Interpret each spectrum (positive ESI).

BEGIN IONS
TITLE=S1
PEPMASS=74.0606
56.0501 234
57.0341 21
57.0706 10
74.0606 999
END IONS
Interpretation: Precursor loses H2O to 56.0501. Ion formula probably C3H8NO+. Confidence 0.89. RT 820 s.
Structure candidates for C3H7NO [M+H]+, most likely first: 0.15 2-aminoprop-2-en-1-ol, C=C(N)CO; 0.11 N-Methylacetamide, CNC(C)=O; 0.09 Propanamide, CCC(N)=O; 0.08 3-aminoprop-2-en-1-ol, NC=CCO; 0.07 Aminoacetone, CC(=O)CN; 0.50 none of these

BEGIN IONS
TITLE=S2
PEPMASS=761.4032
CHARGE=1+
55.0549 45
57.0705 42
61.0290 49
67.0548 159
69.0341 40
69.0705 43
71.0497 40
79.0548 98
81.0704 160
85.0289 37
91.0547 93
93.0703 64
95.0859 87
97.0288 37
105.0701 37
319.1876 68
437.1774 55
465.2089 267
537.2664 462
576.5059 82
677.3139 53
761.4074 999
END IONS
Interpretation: C39H62NaO13+; most likely C39H62O13 as [M+Na]+. No structure assigned. Confidence 0.72. RT 823 s.
Structure candidates for C39H62O13 [M+Na]+, most likely first: 0.38 CCCCCCCC(=O)OC1C(=CC(=O)OC)CC2CC(C(C)O)OC(=O)CC(O)CC3CCCC(CC4CCOC(C=CC(C)(C)C1(O)O2)O4)O3; 0.03 CCCCCCCC(=O)OC1C(=CC(=O)OC)CC2CC(C(C)O)OC(=O)CCC(O)C3CCCC(CC4CCOC(C=CC(C)(C)C1(O)O2)O4)O3; 0.59 none of these

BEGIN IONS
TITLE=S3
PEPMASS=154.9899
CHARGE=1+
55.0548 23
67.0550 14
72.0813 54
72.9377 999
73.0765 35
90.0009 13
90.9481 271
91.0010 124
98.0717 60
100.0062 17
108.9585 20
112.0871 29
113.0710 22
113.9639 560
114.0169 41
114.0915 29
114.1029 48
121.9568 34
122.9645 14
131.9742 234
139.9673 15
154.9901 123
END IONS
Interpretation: Likely inorganic or metal-containing ion. Confidence 0.80. RT 823 s.

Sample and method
Sample origin: Arabidopsis thaliana
MS platform: Q Exactive
Study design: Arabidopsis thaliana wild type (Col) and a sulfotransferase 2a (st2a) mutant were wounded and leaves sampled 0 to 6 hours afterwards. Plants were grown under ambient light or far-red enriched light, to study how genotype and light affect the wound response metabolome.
Sample metadata: extract: methanol-water (1:1); method: C18 reverse phase, positive ESI, Q Exactive; genotype: wild type (Col); time: 0 h after wounding; treatment: wounding; setting: far-red enriched light; material: leaves
Data set: Athaliana WT mutant 0-6h positive mode
